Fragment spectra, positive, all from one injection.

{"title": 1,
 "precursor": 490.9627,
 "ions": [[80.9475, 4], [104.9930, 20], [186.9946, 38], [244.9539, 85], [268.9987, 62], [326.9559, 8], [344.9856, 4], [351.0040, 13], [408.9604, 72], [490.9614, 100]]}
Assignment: Likely salt cluster ion: C10H15O10ClNa7+. Eluted at 0.4 min.

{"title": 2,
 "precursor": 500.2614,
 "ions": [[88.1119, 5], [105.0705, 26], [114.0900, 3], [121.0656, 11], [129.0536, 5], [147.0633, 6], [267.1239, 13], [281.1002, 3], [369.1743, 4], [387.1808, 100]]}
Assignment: Small ions: 121.0656 C8H9O+, 105.0705 C8H9+. Eluted at 0.5 min.

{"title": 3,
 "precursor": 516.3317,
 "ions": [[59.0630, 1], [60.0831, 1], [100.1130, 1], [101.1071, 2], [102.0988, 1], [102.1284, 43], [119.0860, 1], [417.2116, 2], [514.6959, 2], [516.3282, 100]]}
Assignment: Small ions: 102.1284 C6H16N+. Candidate ion formulas, none certain: C30H46NO6+ (score 0.33, explains 54%). Eluted at 0.7 min.

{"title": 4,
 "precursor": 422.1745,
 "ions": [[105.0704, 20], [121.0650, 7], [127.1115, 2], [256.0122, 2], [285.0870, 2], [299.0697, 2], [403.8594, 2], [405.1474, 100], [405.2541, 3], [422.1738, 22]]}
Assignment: Mass differences fit NH3 to 405.1474. Candidate ion formulas, none certain: C20H28N3O5S+ (score 0.56, explains 71%). If C20H28N3O5S+: assigned ions: 405.1474 C20H25N2O5S+, 121.0650 C8H9O+, 105.0704 C8H9+. Eluted at 0.8 min.

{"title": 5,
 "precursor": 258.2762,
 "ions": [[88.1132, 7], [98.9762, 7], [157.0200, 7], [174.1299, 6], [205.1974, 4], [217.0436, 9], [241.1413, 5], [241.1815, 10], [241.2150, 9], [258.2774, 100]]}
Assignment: No annotation. Eluted at 0.8 min.

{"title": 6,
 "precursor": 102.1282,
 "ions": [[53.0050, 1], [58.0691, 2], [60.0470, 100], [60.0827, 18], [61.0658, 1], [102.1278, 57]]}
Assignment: Tentative composition C6H16N+. Eluted at 1.1 min.

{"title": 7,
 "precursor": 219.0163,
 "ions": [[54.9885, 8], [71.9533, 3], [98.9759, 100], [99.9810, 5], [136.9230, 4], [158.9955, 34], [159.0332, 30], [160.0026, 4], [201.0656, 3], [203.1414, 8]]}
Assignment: Reads as metal adduct ion. Eluted at 1.5 min.

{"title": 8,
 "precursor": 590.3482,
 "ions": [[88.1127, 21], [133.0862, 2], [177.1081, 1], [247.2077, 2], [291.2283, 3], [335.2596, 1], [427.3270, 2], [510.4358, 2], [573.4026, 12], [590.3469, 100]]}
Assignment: Small ions: 133.0862 C6H13O3+, 88.1127 C5H14N+. Eluted at 1.7 min.

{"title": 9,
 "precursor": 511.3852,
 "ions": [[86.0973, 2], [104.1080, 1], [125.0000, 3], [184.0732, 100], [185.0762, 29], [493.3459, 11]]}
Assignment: Ion C25H56N2O6P+, likely [M+NH4]+ of C25H52NO6P; structure open. Likely class: Glycerophospholipids. Eluted at 1.8 min.
Peaks: 184.0732 C5H15NO4P+

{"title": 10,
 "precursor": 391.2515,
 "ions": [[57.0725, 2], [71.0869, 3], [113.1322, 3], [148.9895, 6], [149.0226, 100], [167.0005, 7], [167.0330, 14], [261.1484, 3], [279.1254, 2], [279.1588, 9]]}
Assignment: Candidate ion formulas, none certain: C20H39O5S+ (score 0.09, explains 74%). Eluted at 2.2 min.

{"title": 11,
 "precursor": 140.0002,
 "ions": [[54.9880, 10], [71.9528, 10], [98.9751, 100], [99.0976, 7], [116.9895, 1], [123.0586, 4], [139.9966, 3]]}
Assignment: Reads as inorganic or metal-containing ion. Eluted at 2.3 min.

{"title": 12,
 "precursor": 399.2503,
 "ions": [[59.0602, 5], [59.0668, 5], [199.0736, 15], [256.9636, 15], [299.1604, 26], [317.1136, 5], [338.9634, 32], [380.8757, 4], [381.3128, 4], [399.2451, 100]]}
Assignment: Small ions: 59.0602 C2H7N2+. Eluted at 2.4 min.

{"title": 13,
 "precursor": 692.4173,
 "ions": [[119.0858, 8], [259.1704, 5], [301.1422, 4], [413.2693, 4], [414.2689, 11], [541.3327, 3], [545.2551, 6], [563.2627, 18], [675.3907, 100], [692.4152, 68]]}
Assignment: Mass differences fit NH3 to 675.3907. Small ions: 119.0858 C9H11+. Eluted at 2.5 min.

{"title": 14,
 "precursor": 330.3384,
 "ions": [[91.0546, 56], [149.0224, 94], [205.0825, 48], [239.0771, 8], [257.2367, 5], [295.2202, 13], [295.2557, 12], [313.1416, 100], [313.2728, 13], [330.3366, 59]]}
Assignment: Tentative composition C20H44NO2+. Much of the strong signal is not assigned to this ion. Eluted at 2.7 min.

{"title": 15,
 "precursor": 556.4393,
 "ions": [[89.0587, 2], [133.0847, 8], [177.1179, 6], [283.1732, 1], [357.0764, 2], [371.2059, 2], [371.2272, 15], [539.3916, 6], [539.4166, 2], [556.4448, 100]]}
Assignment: [M+NH4]+ of C28H58O9; a weak lead is Octaethylene glycol monododecyl ether, CCCCCCCCCCCCOCCOCCOCCOCCOCCOCCOCCOCCO or something close to it. Likely class: Organooxygen compounds. Eluted at 2.7 min.
Ranked candidates for C28H58O9 [M+NH4]+: Octaethylene glycol monododecyl ether, CCCCCCCCCCCCOCCOCCOCCOCCOCCOCCOCCOCCO, p=52%; CCCCCCCCCCC(C)OCCOCCOCCOCCOCCOCCOCCOCCO (in silico), p=4%; none of these, p=44%
Peaks: 89.0587 C4H9O2+; 133.0847 C6H13O3+; 283.1732 C12H27O7+; 371.2272 C16H35O9+; 539.4166 C28H59O9+ (NH3 lost); 556.4448 C28H62NO9+ precursor

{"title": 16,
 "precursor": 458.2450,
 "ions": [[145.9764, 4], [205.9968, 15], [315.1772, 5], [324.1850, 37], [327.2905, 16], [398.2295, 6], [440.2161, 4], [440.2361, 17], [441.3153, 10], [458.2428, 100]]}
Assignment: Mass differences fit H2O to 440.2361. Eluted at 3.2 min.

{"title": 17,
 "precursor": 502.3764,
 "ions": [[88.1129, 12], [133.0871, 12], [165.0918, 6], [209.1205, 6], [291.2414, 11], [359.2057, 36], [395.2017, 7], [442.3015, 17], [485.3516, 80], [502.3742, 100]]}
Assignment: Mass differences fit NH3 to 485.3516. Small ions: 165.0918 C10H13O2+, 88.1129 C5H14N+. Eluted at 4.8 min.

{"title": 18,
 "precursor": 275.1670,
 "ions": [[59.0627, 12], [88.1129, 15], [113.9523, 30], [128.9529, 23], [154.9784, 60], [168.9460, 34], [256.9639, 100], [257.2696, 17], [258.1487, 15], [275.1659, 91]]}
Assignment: Not annotated. Eluted at 4.9 min.

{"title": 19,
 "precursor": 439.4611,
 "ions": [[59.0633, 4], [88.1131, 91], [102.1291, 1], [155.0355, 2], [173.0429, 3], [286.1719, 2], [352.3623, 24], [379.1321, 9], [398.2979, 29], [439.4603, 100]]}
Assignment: Tentative composition C28H59N2O+. Eluted at 5.2 min.
Peaks: 88.1131 C5H14N+; 439.4603 C28H59N2O+ precursor

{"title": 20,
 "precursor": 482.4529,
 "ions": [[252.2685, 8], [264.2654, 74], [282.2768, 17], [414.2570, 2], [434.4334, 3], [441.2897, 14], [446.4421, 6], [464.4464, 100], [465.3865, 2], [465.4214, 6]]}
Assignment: Tentative composition C30H60NO3+. This scan alone may not settle the call. Eluted at 5.5 min.

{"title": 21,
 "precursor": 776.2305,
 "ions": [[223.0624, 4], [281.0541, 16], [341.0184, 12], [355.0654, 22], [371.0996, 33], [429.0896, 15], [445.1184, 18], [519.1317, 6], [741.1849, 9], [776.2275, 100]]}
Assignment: Reads as siloxane background ion. Eluted at 5.5 min.

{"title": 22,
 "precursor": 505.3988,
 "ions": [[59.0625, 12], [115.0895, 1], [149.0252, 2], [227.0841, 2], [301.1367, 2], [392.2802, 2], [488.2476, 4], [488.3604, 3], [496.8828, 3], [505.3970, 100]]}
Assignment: Not annotated. Eluted at 5.7 min.

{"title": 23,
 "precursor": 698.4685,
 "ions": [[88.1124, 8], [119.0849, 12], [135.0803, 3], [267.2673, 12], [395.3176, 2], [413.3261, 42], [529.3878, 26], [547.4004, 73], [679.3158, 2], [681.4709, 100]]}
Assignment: Small ions: 119.0849 C9H11+, 88.1124 C5H14N+. Eluted at 5.8 min.

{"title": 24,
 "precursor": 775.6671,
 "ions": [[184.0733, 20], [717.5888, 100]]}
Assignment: Probably SM 39:0;O2, C44H91N2O6P, as [M+H]+. Eluted at 6.3 min.
Peaks: 184.0733 C5H15NO4P+; 717.5888 C40H82N2O6P+ (C4H10 lost)

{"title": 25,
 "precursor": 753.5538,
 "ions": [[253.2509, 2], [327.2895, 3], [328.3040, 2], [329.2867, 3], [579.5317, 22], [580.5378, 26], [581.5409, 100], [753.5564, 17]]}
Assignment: Tentative composition C40H80O10P+. The selected precursor is its M+2 isotope peak. Eluted at 6.4 min.

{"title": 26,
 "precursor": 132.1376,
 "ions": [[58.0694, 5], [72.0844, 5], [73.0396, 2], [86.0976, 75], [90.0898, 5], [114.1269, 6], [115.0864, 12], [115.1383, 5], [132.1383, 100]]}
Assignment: Small ions: 114.1269 C7H16N+. Eluted at 6.6 min.

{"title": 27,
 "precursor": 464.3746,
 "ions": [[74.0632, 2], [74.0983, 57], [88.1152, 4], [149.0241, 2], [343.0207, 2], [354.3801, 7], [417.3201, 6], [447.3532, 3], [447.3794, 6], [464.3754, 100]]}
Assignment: Tentative composition C28H50NO4+. This scan alone may not settle the call. Eluted at 6.7 min.

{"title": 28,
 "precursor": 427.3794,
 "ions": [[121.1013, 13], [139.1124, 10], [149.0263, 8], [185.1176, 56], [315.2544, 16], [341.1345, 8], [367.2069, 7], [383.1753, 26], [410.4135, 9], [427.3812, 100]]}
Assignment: Tentative composition C26H51O4+. Eluted at 6.7 min.
Peaks: 121.1013 C9H13+; 139.1124 C9H15O+; 185.1176 C10H17O3+; 315.2544 C18H35O4+; 427.3812 C26H51O4+ precursor

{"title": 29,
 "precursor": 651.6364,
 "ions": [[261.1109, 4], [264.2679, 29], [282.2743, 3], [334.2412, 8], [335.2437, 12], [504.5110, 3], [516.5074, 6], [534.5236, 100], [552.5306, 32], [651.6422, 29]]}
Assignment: Probably Cer 41:2;O2, C41H79NO3, as [M+NH4]+. Eluted at 7.2 min.
Peaks: 264.2679 C18H34N+; 534.5236 C35H68NO2+; 651.6422 C41H83N2O3+ precursor

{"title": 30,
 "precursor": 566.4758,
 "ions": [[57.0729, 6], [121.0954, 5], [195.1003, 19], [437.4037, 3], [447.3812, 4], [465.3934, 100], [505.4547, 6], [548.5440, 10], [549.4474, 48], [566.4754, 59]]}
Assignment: Mass differences fit NH3 to 549.4474. Candidate ion formulas, none certain: C34H64NO5+ (score 0.90, explains 61%). Top candidate: [M+NH4]+ of C34H60O5. If C34H64NO5+: fragments: 549.4474 C34H61O5+, 465.3934 C29H53O4+, 195.1003 C11H15O3+. Eluted at 7.3 min.

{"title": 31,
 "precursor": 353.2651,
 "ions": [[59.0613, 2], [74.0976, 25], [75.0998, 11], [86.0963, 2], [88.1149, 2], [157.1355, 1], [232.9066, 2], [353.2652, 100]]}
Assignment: Small ions: 86.0963 C5H12N+, 59.0613 C2H7N2+. Eluted at 7.8 min.

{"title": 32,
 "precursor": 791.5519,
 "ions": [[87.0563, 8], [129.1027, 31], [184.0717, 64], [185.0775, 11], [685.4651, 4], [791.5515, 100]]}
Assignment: Small ions: 129.1027 C6H13N2O+, 87.0563 C3H7N2O+. Eluted at 7.9 min.

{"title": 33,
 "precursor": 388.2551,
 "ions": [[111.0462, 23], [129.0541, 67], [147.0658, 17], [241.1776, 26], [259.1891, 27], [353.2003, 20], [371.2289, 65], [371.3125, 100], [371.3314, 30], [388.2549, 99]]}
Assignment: Tentative composition C16H38NO9+. Eluted at 8.0 min.
Peaks: 129.0541 C6H9O3+; 147.0658 C6H11O4+; 259.1891 C14H27O4+; 371.2289 C16H35O9+ (NH3 lost); 388.2549 C16H38NO9+ precursor

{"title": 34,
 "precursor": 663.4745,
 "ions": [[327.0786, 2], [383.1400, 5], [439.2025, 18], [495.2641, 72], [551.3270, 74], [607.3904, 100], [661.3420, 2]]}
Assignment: Tentative composition C41H68KO4+. This ion alone may not settle the call. Eluted at 8.0 min.

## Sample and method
Run type: standard
Method: positive mode
Material: lipid standards
Dataset: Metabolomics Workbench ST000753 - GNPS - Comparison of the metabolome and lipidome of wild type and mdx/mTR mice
Tags: Metabolomics Workbench, ST000753, MS analysis
